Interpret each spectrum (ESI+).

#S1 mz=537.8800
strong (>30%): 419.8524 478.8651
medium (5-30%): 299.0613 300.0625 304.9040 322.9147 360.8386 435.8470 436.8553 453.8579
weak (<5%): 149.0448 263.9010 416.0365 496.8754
Reads as inorganic or metal-containing ion. It comes off at 85.3 min.

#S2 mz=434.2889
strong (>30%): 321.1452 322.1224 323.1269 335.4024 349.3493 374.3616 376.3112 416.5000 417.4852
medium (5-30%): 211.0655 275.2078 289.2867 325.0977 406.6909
Tentative composition C25H40NO5+. Some main peaks are unassigned, so the spectrum may be mixed. It comes off at 85.6 min.

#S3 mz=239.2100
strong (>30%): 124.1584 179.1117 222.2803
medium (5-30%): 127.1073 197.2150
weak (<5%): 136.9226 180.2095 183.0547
Ion formula C14H27N2O+; adduct and structure open. This scan alone may not settle the call. Some main peaks are unassigned, so the spectrum may be mixed. It comes off at 85.5 min.

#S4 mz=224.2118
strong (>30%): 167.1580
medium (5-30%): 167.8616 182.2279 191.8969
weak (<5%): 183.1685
Ion formula C13H26N3+; adduct and structure open. This scan alone may not settle the call. Some main peaks are unassigned, so the spectrum may be mixed. It comes off at 85.1 min.

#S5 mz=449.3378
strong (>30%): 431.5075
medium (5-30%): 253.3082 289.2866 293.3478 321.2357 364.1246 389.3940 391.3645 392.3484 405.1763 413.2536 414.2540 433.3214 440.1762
Tentative composition C26H45N2O4+. This scan alone may not settle the call. Some main peaks are unassigned, so the spectrum may be mixed. It comes off at 85.0 min.

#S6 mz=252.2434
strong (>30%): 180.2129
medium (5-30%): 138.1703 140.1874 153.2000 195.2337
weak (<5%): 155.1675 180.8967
Ion formula C15H30N3+; adduct and structure open. This scan alone may not settle the call. Some main peaks are unassigned, so the spectrum may be mixed. It comes off at 84.8 min.

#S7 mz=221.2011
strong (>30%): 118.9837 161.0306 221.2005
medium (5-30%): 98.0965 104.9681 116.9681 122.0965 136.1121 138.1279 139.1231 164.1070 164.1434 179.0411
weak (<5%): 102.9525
Tentative composition C14H25N2+. This ion alone may not settle the call. It comes off at 84.8 min.

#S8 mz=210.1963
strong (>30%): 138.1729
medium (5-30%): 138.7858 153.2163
Ion formula C12H24N3+; adduct and structure open. This scan alone may not settle the call. Some main peaks are unassigned, so the spectrum may be mixed. It comes off at 84.4 min.

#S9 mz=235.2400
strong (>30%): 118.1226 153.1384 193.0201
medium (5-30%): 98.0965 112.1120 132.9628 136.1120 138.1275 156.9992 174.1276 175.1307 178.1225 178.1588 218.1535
Possibly a dimer of the ion at 118.1226. By mass alone: 118.1226 C6H16NO+. No formula scored well. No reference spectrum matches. It comes off at 85.2 min.

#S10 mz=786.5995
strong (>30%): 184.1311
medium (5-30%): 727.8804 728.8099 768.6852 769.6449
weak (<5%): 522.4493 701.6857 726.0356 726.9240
Tentative composition C44H85NO8P+. Some main peaks are unassigned, so the spectrum may be mixed. It comes off at 84.4 min.

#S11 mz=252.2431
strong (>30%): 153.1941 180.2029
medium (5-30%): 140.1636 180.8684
Ion formula C15H30N3+; adduct and structure open. This scan alone may not settle the call. Some main peaks are unassigned, so the spectrum may be mixed. It comes off at 85.9 min.

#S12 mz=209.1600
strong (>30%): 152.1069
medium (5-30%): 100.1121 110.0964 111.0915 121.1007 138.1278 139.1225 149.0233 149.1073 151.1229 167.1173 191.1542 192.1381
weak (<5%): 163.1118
No formula scored well. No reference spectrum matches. It comes off at 84.4 min.

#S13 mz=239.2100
strong (>30%): 182.1537 [C11H20NO+ (loss of C3H7N)] 239.2115 [C14H27N2O+ (precursor)]
medium (5-30%): 124.1120 [C8H14N+ (loss of C6H13NO)] 138.1276 [C9H16N+ (loss of C5H11NO)] 139.1116 [C9H15O+ (loss of C5H12N2)] 164.1433 [C11H18N+ (loss of C3H9NO)] 196.1693 [C12H22NO+ (loss of C2H5N)] 197.0404 221.2010 [C14H25N2+ (loss of H2O)] 222.1850 [C14H24NO+ (loss of NH3)]
weak (<5%): 98.0965 [C6H12N+ (loss of C8H15NO)] 116.9680 125.0960 [C8H13O+ (loss of C6H14N2)] 126.1277 [C8H16N+ (loss of C6H11NO)]
Ion C14H27N2O+, likely [M+H]+ of C14H26N2O; structure open. It comes off at 84.5 min.

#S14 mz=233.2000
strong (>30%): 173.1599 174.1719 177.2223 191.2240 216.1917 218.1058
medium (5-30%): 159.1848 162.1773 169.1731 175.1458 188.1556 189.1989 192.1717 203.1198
By mass alone: 159.1848 C9H23N2+. No formula scored well. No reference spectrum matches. It comes off at 85.8 min.

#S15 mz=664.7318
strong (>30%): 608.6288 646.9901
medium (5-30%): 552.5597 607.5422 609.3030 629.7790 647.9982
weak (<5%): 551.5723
Reads as inorganic or metal-containing ion. This scan alone may not settle the call. It comes off at 85.0 min.

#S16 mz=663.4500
strong (>30%): 495.2650 [C30H40O4P+ (loss of C12H24)] 551.3279 [C34H48O4P+ (loss of C8H16)] 607.3904 [C38H56O4P+ (loss of C4H8)]
medium (5-30%): 439.2040 [C26H32O4P+] 663.4529 [C42H64O4P+ (precursor)]
Likely Tris(2,4-di-tert-butylphenyl)phosphate, CC(C)(C)c1ccc(OP(=O)(Oc2ccc(C(C)(C)C)cc2C(C)(C)C)Oc2ccc(C(C)(C)C)cc2C(C)(C)C)c(C(C)(C)C)c1 (C42H63O4P, [M+H]+). Class: Organic phosphoric acids and derivatives. It comes off at 85.0 min.
Candidates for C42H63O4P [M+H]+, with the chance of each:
  Tris(2,4-di-tert-butylphenyl)phosphate, CC(C)(C)c1ccc(OP(=O)(Oc2ccc(C(C)(C)C)cc2C(C)(C)C)Oc2ccc(C(C)(C)C)cc2C(C)(C)C)c(C(C)(C)C)c1 (0.80)
  tris(3,5-ditert-butylphenyl) phosphate, CC(C)(C)c1cc(OP(=O)(Oc2cc(C(C)(C)C)cc(C(C)(C)C)c2)Oc2cc(C(C)(C)C)cc(C(C)(C)C)c2)cc(C(C)(C)C)c1 (0.04)
  something else (0.16)

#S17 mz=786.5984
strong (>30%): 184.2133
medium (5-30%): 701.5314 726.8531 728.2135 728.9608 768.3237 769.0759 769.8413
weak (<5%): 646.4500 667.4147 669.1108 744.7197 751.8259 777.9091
Tentative composition C44H85NO8P+. Some main peaks are unassigned, so the spectrum may be mixed. It comes off at 85.5 min.

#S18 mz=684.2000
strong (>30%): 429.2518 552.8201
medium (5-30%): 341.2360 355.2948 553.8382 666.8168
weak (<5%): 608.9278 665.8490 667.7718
Reads as siloxane background ion. This scan alone may not settle the call. It comes off at 85.8 min.

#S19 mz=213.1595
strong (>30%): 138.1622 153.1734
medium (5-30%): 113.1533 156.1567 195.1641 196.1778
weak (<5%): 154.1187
Ion formula C11H21N2O2+; adduct and structure open. This scan alone may not settle the call. Some main peaks are unassigned, so the spectrum may be mixed. It comes off at 85.2 min.

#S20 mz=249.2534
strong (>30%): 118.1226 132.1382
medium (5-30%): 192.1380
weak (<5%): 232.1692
By mass alone: 132.1382 C7H18NO+, 118.1226 C6H16NO+. No formula scored well. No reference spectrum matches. It comes off at 86.0 min.

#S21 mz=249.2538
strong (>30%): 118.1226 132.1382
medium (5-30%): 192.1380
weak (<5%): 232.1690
By mass alone: 132.1382 C7H18NO+, 118.1226 C6H16NO+. No formula scored well. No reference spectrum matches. It comes off at 84.9 min.

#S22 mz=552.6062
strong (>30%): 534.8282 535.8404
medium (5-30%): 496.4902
Reads as inorganic or metal-containing ion. This scan alone may not settle the call. It comes off at 85.5 min.

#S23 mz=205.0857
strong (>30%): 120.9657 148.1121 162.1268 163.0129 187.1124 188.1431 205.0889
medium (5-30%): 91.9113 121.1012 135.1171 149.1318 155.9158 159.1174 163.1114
No formula scored well. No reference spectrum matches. It comes off at 84.4 min.

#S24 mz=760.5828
strong (>30%): 184.0601 [C8H10NO4+]
medium (5-30%): 184.7822 281.1189 [C18H17O3+] 282.1439 431.2623 505.2772 742.8167 743.7031
weak (<5%): 283.0924 524.7582 675.3264 702.6042
Tentative composition C42H83NO8P+. Class: Glycerophospholipids. It comes off at 85.1 min.

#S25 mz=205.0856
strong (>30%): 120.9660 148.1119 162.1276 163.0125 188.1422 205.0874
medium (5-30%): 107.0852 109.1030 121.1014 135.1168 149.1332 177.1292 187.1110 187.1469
By mass alone: 121.1014 C9H13+, 107.0852 C8H11+. No formula scored well. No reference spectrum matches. It comes off at 85.4 min.

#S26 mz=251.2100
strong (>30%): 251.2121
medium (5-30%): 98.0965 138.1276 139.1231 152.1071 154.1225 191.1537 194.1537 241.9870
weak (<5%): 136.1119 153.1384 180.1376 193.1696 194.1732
Candidate ion formulas, none certain: C15H27N2O+ (score 0.69, explains 84%). If right, neutral C15H26N2O, [M+H]+. Under C15H27N2O+: peaks explained: 194.1537 C12H20NO+, 193.1696 C12H21N2+, 191.1537 C12H19N2+, 180.1376 C11H18NO+, 154.1225 C9H16NO+, 153.1384 C9H17N2+, 152.1071 C9H14NO+, 139.1231 C8H15N2+, 138.1276 C9H16N+, 136.1119 C9H14N+, 98.0965 C6H12N+. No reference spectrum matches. It comes off at 85.9 min.

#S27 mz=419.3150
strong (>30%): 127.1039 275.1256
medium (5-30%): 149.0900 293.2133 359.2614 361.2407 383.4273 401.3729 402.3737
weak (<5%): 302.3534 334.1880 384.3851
Tentative composition C26H43O4+. This scan alone may not settle the call. Some main peaks are unassigned, so the spectrum may be mixed. It comes off at 85.3 min.

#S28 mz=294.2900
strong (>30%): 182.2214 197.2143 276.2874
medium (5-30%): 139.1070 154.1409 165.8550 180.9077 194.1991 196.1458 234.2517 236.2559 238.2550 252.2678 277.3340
Ion formula C18H36N3+; adduct and structure open. This scan alone may not settle the call. Some main peaks are unassigned, so the spectrum may be mixed. It comes off at 85.7 min.

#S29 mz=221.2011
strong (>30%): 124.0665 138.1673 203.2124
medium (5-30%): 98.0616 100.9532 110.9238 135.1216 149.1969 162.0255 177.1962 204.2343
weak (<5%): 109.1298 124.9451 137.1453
Tentative composition C14H25N2+. This ion alone may not settle the call. Some main peaks are unassigned, so the spectrum may be mixed. It comes off at 85.8 min.

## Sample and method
Source: Homo sapiens
Instrument: LTQ Orbitrap Velos
Preparation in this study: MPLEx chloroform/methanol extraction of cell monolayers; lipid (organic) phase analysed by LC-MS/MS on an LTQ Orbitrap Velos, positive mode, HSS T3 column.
Treatment: icMERS-CoV infection
Method: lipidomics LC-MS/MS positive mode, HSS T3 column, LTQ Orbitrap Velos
Time: 24 h
Material: primary human airway epithelial cells
Dataset: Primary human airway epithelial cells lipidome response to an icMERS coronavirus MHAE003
